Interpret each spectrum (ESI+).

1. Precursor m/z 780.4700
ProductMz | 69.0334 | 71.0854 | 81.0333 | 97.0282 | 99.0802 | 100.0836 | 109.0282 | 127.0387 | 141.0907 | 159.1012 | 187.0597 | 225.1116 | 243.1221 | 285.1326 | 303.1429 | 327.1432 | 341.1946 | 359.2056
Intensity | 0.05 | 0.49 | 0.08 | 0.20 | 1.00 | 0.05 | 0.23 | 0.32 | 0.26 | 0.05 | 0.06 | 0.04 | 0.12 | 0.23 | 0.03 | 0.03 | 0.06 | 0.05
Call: Small ions: 141.0907 C8H13O2+, 127.0387 C6H7O3+, 109.0282 C6H5O2+, 99.0802 C6H11O+, 97.0282 C5H5O2+, 81.0333 C5H5O+, 71.0854 C5H11+. Formula: undetermined. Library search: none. tR 427 s.

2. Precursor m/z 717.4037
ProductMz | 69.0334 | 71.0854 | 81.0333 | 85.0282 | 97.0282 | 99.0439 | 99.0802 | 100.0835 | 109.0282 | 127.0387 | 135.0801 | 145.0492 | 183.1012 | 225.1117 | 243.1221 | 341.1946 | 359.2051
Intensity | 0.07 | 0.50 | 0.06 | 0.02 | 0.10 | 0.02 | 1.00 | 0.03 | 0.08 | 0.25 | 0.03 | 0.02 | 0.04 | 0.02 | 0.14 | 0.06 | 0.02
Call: Ion formula probably C36H61O14+. Confidence 0.58. tR 427 s.
Assigned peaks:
- 341.1946: C18H29O6+
- 243.1221: C12H19O5+
- 127.0387: C6H7O3+
- 109.0282: C6H5O2+
- 99.0802: C6H11O+
- 97.0282: C5H5O2+
- 81.0333: C5H5O+
- 71.0854: C5H11+
- 69.0334: C4H5O+

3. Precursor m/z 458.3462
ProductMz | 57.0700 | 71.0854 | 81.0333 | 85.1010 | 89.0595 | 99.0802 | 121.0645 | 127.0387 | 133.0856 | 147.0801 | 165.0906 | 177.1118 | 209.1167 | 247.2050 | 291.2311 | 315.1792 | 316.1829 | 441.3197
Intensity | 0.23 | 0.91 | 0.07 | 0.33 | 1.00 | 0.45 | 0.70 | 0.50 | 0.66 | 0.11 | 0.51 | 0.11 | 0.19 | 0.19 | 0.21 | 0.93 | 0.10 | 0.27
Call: Tentatively CCCCCCC(C)(C)c1ccc(OCCOCCOCCOCCOCCO)cc1 or a related isomer (C25H44O6, [M+NH4]+). Confidence 0.50. tR 428 s.
Assigned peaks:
- 441.3197: C25H45O6+ (NH3 lost)
- 315.1792: C16H27O6+
- 247.2050: C17H27O+
- 209.1167: C12H17O3+
- 165.0906: C10H13O2+
- 147.0801: C10H11O+
- 127.0387: C6H7O3+
- 121.0645: C8H9O+
- 99.0802: C6H11O+
- 85.1010: C6H13+
- 81.0333: C5H5O+
- 71.0854: C5H11+
- 57.0700: C4H9+

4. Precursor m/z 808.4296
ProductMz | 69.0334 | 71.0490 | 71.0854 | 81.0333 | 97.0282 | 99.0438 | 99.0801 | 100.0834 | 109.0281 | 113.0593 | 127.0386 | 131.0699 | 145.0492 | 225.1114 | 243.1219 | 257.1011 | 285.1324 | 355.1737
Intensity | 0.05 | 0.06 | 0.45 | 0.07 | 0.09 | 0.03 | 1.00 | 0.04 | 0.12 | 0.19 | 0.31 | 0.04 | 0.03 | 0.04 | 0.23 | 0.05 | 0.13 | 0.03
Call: C38H66NO17+; most likely C38H62O17 as [M+NH4]+. No structure assigned. Confidence 0.76. tR 428 s.
Assigned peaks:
- 285.1324: C14H21O6+
- 257.1011: C12H17O6+
- 243.1219: C12H19O5+
- 127.0386: C6H7O3+
- 113.0593: C6H9O2+
- 109.0281: C6H5O2+
- 99.0801: C6H11O+
- 97.0282: C5H5O2+
- 81.0333: C5H5O+
- 71.0854: C5H11+
- 71.0490: C4H7O+
- 69.0334: C4H5O+

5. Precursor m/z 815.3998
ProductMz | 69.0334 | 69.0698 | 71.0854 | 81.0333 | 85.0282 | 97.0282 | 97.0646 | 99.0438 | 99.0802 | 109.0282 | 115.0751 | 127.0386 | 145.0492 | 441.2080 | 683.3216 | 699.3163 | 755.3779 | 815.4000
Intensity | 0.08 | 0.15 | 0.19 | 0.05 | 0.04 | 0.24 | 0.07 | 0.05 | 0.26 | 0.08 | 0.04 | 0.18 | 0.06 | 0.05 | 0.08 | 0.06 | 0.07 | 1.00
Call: Ion formula probably C38H64NaO17+. Another ion of the same compound would help confirm this. Confidence 0.66. tR 428 s.
Assigned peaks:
- 815.4000: C38H64NaO17+ (precursor)
- 699.3163: C32H52NaO15+
- 683.3216: C32H52NaO14+
- 441.2080: C20H34NaO9+
- 145.0492: C6H9O4+
- 127.0386: C6H7O3+
- 115.0751: C6H11O2+
- 109.0282: C6H5O2+
- 99.0802: C6H11O+
- 99.0438: C5H7O2+
- 97.0646: C6H9O+
- 97.0282: C5H5O2+
- 85.0282: C4H5O2+
- 81.0333: C5H5O+
- 71.0854: C5H11+
- 69.0698: C5H9+
- 69.0334: C4H5O+

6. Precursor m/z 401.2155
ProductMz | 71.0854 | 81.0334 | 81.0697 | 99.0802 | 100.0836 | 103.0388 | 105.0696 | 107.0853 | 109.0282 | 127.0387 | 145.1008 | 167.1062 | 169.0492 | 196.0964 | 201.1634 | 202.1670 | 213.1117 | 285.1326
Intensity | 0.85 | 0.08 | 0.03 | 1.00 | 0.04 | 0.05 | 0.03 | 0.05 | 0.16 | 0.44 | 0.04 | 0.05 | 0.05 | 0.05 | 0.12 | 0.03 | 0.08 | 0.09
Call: C20H33O8+; most likely C20H32O8 as [M+H]+. No structure assigned. Confidence 0.74. tR 429 s.
Assigned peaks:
- 285.1326: C14H21O6+
- 213.1117: C11H17O4+
- 201.1634: C15H21+
- 169.0492: C8H9O4+
- 167.1062: C10H15O2+
- 145.1008: C11H13+
- 127.0387: C6H7O3+
- 109.0282: C6H5O2+
- 107.0853: C8H11+
- 103.0388: C4H7O3+
- 99.0802: C6H11O+
- 81.0334: C5H5O+
- 71.0854: C5H11+

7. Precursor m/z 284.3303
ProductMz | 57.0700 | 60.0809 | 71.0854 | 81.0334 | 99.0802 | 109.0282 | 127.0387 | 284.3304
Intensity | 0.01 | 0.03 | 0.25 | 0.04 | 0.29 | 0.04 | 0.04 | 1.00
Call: C19H42N+; most likely C19H42N as [M]+. No structure assigned. tR 430 s.

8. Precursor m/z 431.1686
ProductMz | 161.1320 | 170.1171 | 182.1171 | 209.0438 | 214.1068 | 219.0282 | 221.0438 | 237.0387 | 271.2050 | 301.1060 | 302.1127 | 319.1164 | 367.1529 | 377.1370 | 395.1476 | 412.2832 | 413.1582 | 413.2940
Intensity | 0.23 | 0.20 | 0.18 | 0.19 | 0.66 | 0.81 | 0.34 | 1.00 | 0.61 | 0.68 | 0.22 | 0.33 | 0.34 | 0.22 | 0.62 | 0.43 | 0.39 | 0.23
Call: Ion formula probably C23H27O8+. Confidence 0.85. tR 430 s.
Assigned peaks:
- 413.1582: C23H25O7+ (H2O lost)
- 395.1476: C23H23O6+ (2 H2O lost)
- 377.1370: C23H21O5+ (3 H2O lost)
- 367.1529: C22H23O5+ (CH2O2 + H2O lost)
- 319.1164: C17H19O6+
- 301.1060: C17H17O5+
- 237.0387: C11H9O6+
- 221.0438: C11H9O5+
- 219.0282: C11H7O5+
- 209.0438: C10H9O5+
- 161.1320: C12H17+

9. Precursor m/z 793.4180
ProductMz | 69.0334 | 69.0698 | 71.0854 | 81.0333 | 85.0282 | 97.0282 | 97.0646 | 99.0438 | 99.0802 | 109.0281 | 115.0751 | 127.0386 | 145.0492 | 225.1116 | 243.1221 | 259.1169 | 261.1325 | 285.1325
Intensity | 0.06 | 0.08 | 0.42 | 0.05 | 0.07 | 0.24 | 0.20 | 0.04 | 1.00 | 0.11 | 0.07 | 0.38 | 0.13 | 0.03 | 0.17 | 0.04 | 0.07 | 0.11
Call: Ion formula probably C38H65O17+. Another ion of the same compound would help confirm this. Confidence 0.62. tR 430 s.
Assigned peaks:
- 285.1325: C14H21O6+
- 261.1325: C12H21O6+
- 243.1221: C12H19O5+
- 145.0492: C6H9O4+
- 127.0386: C6H7O3+
- 115.0751: C6H11O2+
- 109.0281: C6H5O2+
- 99.0802: C6H11O+
- 97.0646: C6H9O+
- 97.0282: C5H5O2+
- 85.0282: C4H5O2+
- 81.0333: C5H5O+
- 71.0854: C5H11+
- 69.0698: C5H9+
- 69.0334: C4H5O+

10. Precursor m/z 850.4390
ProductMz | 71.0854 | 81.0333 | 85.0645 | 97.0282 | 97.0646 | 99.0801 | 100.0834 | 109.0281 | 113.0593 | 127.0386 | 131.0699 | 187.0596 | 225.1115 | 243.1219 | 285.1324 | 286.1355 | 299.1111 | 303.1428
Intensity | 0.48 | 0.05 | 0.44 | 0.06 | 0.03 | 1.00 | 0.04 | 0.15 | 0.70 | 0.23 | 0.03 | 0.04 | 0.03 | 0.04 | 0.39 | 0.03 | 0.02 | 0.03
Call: Ion formula probably C40H68NO18+. Another ion of the same compound would help confirm this. Confidence 0.70. tR 431 s.
Assigned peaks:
- 285.1324: C14H21O6+
- 127.0386: C6H7O3+
- 113.0593: C6H9O2+
- 109.0281: C6H5O2+
- 99.0801: C6H11O+
- 97.0282: C5H5O2+
- 85.0645: C5H9O+
- 81.0333: C5H5O+
- 71.0854: C5H11+

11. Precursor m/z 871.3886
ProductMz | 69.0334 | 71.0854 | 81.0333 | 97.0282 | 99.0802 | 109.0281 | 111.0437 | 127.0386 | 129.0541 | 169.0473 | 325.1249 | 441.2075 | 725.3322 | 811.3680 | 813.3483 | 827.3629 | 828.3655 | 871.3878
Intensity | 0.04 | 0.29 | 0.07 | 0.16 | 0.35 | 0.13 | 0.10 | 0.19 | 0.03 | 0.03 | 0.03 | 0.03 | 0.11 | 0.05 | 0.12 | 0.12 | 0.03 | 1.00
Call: Losses from the precursor: C2H4O2 to 811.3680, C6H10O4 to 725.3322. Small ions: 129.0541 C6H9O3+, 127.0386 C6H7O3+, 111.0437 C6H7O2+, 109.0281 C6H5O2+, 99.0802 C6H11O+, 97.0282 C5H5O2+, 81.0333 C5H5O+, 71.0854 C5H11+, 69.0334 C4H5O+. Formula: undetermined. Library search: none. tR 431 s.

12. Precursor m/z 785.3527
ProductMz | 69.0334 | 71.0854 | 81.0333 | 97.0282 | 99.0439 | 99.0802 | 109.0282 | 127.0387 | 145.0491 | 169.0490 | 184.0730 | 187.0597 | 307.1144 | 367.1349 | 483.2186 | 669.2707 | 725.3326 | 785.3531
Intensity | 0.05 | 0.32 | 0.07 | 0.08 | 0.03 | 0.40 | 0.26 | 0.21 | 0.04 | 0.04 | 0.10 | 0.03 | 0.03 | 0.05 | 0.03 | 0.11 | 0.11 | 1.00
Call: C36H58NaO17+; most likely C36H58O17 as [M+Na]+. No structure assigned. Confidence 0.78. tR 432 s.
Assigned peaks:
- 785.3531: C36H58NaO17+ (precursor)
- 725.3326: C34H54NaO15+ (C2H4O2 lost)
- 669.2707: C30H46NaO15+
- 483.2186: C22H36NaO10+
- 367.1349: C16H24NaO8+
- 307.1144: C14H20NaO6+
- 187.0597: C8H11O5+
- 184.0730: C9H12O4+•
- 169.0490: C8H9O4+
- 145.0491: C6H9O4+
- 127.0387: C6H7O3+
- 109.0282: C6H5O2+
- 99.0802: C6H11O+
- 99.0439: C5H7O2+
- 97.0282: C5H5O2+
- 81.0333: C5H5O+
- 71.0854: C5H11+
- 69.0334: C4H5O+

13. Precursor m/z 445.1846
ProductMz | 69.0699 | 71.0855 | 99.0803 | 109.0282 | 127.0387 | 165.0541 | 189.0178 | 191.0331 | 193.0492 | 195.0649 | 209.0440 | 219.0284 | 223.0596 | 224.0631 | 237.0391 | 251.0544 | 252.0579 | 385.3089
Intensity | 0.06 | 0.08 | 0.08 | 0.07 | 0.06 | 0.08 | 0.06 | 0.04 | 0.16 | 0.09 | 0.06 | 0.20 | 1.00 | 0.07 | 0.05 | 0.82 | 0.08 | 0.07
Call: C24H29O8+; most likely C24H28O8 as [M+H]+. No structure assigned. Confidence 0.87. tR 432 s.
Assigned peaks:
- 251.0544: C12H11O6+
- 237.0391: C11H9O6+
- 223.0596: C11H11O5+
- 219.0284: C11H7O5+
- 209.0440: C10H9O5+
- 195.0649: C10H11O4+
- 193.0492: C10H9O4+
- 165.0541: C9H9O3+
- 127.0387: C6H7O3+
- 109.0282: C6H5O2+
- 99.0803: C6H11O+
- 71.0855: C5H11+
- 69.0699: C5H9+

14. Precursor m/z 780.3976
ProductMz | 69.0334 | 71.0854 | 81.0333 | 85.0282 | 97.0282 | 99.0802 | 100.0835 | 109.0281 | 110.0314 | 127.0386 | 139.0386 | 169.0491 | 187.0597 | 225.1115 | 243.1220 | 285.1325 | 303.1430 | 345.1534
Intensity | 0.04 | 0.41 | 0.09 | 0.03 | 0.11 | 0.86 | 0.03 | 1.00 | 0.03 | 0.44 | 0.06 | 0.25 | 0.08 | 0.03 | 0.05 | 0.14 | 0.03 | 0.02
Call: Ion formula probably C36H62NO17+. Confidence 0.53. tR 432 s.
Assigned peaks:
- 285.1325: C14H21O6+
- 243.1220: C12H19O5+
- 187.0597: C8H11O5+
- 169.0491: C8H9O4+
- 139.0386: C7H7O3+
- 127.0386: C6H7O3+
- 109.0281: C6H5O2+
- 99.0802: C6H11O+
- 97.0282: C5H5O2+
- 81.0333: C5H5O+
- 71.0854: C5H11+

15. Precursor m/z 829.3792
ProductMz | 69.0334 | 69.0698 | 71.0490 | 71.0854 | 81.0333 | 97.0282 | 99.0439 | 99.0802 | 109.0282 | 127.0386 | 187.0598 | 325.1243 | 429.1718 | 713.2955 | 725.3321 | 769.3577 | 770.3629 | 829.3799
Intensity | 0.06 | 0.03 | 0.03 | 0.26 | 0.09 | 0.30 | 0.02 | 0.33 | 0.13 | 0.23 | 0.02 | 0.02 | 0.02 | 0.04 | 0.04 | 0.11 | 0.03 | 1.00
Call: Ion formula probably C38H62NaO18+. Confidence 0.63. tR 433 s.
Assigned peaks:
- 829.3799: C38H62NaO18+ (precursor)
- 769.3577: C36H58NaO16+ (C2H4O2 lost)
- 725.3321: C34H54NaO15+
- 713.2955: C32H50NaO16+
- 429.1718: C18H30NaO10+
- 325.1243: C14H22NaO7+
- 187.0598: C8H11O5+
- 127.0386: C6H7O3+
- 109.0282: C6H5O2+
- 99.0802: C6H11O+
- 99.0439: C5H7O2+
- 97.0282: C5H5O2+
- 81.0333: C5H5O+
- 71.0854: C5H11+
- 71.0490: C4H7O+
- 69.0698: C5H9+
- 69.0334: C4H5O+

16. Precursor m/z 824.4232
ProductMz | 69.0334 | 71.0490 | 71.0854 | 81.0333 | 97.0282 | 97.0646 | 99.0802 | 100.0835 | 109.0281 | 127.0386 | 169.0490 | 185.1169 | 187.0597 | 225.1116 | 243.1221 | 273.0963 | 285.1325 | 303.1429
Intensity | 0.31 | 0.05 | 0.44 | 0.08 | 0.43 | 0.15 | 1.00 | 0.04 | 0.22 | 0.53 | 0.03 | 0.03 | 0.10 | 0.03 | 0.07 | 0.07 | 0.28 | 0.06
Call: Ion formula probably C38H66NO18+. Confidence 0.51. tR 434 s.
Assigned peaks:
- 303.1429: C14H23O7+
- 285.1325: C14H21O6+
- 273.0963: C12H17O7+
- 243.1221: C12H19O5+
- 187.0597: C8H11O5+
- 127.0386: C6H7O3+
- 109.0281: C6H5O2+
- 99.0802: C6H11O+
- 97.0646: C6H9O+
- 97.0282: C5H5O2+
- 81.0333: C5H5O+
- 71.0854: C5H11+
- 71.0490: C4H7O+
- 69.0334: C4H5O+

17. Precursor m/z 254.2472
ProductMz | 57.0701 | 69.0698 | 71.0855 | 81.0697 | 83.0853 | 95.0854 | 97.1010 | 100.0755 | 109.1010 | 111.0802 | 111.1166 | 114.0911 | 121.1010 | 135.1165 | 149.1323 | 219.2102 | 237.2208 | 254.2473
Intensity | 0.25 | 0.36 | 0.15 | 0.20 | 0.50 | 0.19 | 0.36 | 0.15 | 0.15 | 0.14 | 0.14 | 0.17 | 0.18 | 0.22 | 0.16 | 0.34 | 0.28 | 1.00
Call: C16H32NO+; most likely C16H31NO as [M+H]+. No structure assigned. Class: Fatty Acyls. Confidence 0.75. tR 434 s.
Assigned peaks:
- 254.2473: C16H32NO+ (precursor)
- 237.2208: C16H29O+ (NH3 lost)
- 219.2102: C16H27+ (H2O + NH3 lost)
- 135.1165: C10H15+
- 121.1010: C9H13+
- 114.0911: C6H12NO+
- 111.1166: C8H15+
- 111.0802: C7H11O+
- 109.1010: C8H13+
- 100.0755: C5H10NO+
- 97.1010: C7H13+
- 95.0854: C7H11+
- 83.0853: C6H11+
- 81.0697: C6H9+
- 71.0855: C5H11+
- 69.0698: C5H9+
- 57.0701: C4H9+

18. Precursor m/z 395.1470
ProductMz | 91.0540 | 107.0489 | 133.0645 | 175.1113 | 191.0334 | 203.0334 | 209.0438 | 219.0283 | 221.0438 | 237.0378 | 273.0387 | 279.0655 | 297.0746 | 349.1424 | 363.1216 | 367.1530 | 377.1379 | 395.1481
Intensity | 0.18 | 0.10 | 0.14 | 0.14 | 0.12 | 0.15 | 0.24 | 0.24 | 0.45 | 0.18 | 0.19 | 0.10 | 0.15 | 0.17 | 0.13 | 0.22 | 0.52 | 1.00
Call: Ion formula probably C23H23O6+. Another ion of the same compound would help confirm this. Confidence 0.71. tR 434 s.
Assigned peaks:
- 395.1481: C23H23O6+ (precursor)
- 377.1379: C23H21O5+ (H2O lost)
- 367.1530: C22H23O5+ (CO lost)
- 363.1216: C22H19O5+ (CH4O lost)
- 349.1424: C22H21O4+ (CH2O2 lost)
- 297.0746: C17H13O5+ (C6H10O lost)
- 279.0655: C17H11O4+
- 273.0387: C14H9O6+
- 221.0438: C11H9O5+
- 219.0283: C11H7O5+
- 209.0438: C10H9O5+
- 203.0334: C11H7O4+
- 191.0334: C10H7O4+
- 175.1113: C12H15O+
- 133.0645: C9H9O+
- 107.0489: C7H7O+
- 91.0540: C7H7+

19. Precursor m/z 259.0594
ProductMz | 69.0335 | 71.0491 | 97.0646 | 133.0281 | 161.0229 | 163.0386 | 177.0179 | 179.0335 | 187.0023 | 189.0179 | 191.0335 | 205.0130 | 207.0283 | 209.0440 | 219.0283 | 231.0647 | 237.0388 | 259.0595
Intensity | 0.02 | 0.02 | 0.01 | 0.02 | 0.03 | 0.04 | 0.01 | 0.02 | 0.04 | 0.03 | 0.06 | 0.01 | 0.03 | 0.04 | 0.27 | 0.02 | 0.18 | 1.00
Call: C14H11O5+; most likely C14H10O5 as [M+H]+. No structure assigned. Confidence 0.85. tR 435 s.
Ranked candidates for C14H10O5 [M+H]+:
- Norrubrofusarin, Cc1cc(O)c2c(O)c3c(O)cc(=O)cc3cc2o1 10%
- 2-ethenyl-3,7-dihydroxy-6-prop-2-enoylchromen-4-one, C=CC(=O)c1cc2c(=O)c(O)c(C=C)oc2cc1O 4%
- 1,6,7-trihydroxy-3-methylbenzo[f]chromen-9-one, Cc1cc(O)c2c(cc(O)c3c(O)cc(=O)cc32)o1 3%
- Cc1cc(=O)c2c(O)c3c(cc2o1)OCC(=O)C=C3 3%
- Cc1cc(=O)c2c(O)cc3cc(O)cc(O)c3c2o1 (in silico) 3%
- something else 77%
Assigned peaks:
- 259.0595: C14H11O5+ (precursor)
- 231.0647: C13H11O4+ (CO lost)
- 219.0283: C11H7O5+ (C3H4 lost)
- 209.0440: C10H9O5+ (C4H2 lost)
- 207.0283: C10H7O5+ (C4H4 lost)
- 191.0335: C10H7O4+ (C4H4O lost)
- 179.0335: C9H7O4+ (C5H4O lost)
- 177.0179: C9H5O4+ (C5H6O lost)
- 163.0386: C9H7O3+ (C5H4O2 lost)
- 161.0229: C9H5O3+ (C5H6O2 lost)
- 133.0281: C8H5O2+
- 69.0335: C4H5O+

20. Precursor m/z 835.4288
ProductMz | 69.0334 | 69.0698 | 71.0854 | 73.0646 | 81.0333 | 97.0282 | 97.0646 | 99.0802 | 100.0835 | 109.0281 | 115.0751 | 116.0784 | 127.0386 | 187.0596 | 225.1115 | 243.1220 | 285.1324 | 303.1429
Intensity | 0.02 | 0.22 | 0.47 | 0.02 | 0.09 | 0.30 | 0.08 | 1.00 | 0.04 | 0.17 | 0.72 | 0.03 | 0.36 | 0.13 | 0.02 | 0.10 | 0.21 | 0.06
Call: Ion formula probably C40H67O18+. Confidence 0.75. tR 436 s.
Assigned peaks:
- 303.1429: C14H23O7+
- 285.1324: C14H21O6+
- 243.1220: C12H19O5+
- 187.0596: C8H11O5+
- 127.0386: C6H7O3+
- 115.0751: C6H11O2+
- 109.0281: C6H5O2+
- 99.0802: C6H11O+
- 97.0646: C6H9O+
- 97.0282: C5H5O2+
- 81.0333: C5H5O+
- 71.0854: C5H11+
- 69.0698: C5H9+

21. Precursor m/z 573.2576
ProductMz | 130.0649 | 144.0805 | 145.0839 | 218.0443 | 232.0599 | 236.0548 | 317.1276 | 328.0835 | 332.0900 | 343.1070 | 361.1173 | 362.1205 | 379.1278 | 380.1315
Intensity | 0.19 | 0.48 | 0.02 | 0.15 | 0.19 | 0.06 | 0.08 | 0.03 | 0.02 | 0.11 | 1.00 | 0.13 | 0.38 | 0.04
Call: Small ions: 144.0805 C10H10N+, 130.0649 C9H8N+. Often a marker: 130.0649 (indole methylene); isomers are possible. Tentative formulas, best first: C25H41N4O9S+, score 0.09. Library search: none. tR 436 s.

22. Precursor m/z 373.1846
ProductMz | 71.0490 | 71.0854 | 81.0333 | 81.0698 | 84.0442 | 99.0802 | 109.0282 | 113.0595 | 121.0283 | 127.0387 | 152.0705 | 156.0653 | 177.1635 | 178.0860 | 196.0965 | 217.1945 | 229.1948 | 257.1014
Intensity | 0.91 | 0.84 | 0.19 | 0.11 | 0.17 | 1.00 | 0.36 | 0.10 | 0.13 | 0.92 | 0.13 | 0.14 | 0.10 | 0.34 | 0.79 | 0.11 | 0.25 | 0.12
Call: Ion formula probably C18H29O8+. This scan alone may not settle the call. Confidence 0.78. tR 437 s.
Assigned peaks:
- 257.1014: C12H17O6+
- 217.1945: C16H25+
- 177.1635: C13H21+
- 127.0387: C6H7O3+
- 121.0283: C7H5O2+
- 113.0595: C6H9O2+
- 109.0282: C6H5O2+
- 99.0802: C6H11O+
- 81.0698: C6H9+
- 81.0333: C5H5O+
- 71.0854: C5H11+
- 71.0490: C4H7O+

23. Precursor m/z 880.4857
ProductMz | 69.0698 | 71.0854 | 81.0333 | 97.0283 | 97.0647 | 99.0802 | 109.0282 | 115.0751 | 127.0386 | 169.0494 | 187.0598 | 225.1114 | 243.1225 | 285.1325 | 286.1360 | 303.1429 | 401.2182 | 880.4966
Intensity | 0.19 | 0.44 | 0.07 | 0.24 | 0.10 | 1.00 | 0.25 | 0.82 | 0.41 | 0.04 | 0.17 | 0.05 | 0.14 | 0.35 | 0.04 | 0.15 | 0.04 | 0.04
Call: Ion formula probably C42H74NO18+. Confidence 0.56. tR 438 s.
Assigned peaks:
- 880.4966: C42H74NO18+ (precursor)
- 303.1429: C14H23O7+
- 285.1325: C14H21O6+
- 243.1225: C12H19O5+
- 225.1114: C12H17O4+
- 187.0598: C8H11O5+
- 169.0494: C8H9O4+
- 127.0386: C6H7O3+
- 115.0751: C6H11O2+
- 109.0282: C6H5O2+
- 99.0802: C6H11O+
- 97.0647: C6H9O+
- 97.0283: C5H5O2+
- 81.0333: C5H5O+
- 71.0854: C5H11+
- 69.0698: C5H9+

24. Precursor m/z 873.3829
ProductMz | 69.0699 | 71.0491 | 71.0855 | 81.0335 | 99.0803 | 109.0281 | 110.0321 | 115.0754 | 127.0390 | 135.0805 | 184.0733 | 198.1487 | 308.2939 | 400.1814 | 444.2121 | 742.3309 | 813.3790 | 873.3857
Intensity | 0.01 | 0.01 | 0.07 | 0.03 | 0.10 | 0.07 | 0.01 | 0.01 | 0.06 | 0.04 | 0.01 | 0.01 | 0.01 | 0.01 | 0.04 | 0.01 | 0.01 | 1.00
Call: Small ions: 135.0805 C9H11O+, 127.0390 C6H7O3+, 115.0754 C6H11O2+, 109.0281 C6H5O2+, 99.0803 C6H11O+, 81.0335 C5H5O+, 71.0855 C5H11+, 71.0491 C4H7O+, 69.0699 C5H9+. Formula: undetermined. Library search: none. tR 438 s.

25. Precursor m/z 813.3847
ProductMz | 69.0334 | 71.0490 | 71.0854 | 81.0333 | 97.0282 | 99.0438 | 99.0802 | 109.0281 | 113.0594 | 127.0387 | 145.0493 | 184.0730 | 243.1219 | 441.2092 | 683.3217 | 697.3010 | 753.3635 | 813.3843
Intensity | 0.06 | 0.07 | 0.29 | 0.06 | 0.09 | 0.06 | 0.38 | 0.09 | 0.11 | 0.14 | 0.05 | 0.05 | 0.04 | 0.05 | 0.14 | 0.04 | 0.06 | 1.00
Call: C38H62NaO17+; most likely C38H62O17 as [M+Na]+. No structure assigned. Confidence 0.75. tR 439 s.
Assigned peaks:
- 813.3843: C38H62NaO17+ (precursor)
- 753.3635: C36H58NaO15+ (C2H4O2 lost)
- 697.3010: C32H50NaO15+
- 683.3217: C32H52NaO14+
- 441.2092: C20H34NaO9+
- 243.1219: C12H19O5+
- 184.0730: C9H12O4+•
- 145.0493: C6H9O4+
- 127.0387: C6H7O3+
- 113.0594: C6H9O2+
- 109.0281: C6H5O2+
- 99.0802: C6H11O+
- 99.0438: C5H7O2+
- 97.0282: C5H5O2+
- 81.0333: C5H5O+
- 71.0854: C5H11+
- 71.0490: C4H7O+
- 69.0334: C4H5O+

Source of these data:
Source: Alternaria
MS platform: Q Exactive
Run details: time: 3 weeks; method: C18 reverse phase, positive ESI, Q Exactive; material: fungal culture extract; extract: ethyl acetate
Study: Chemical and Genetic Fungal Diversity
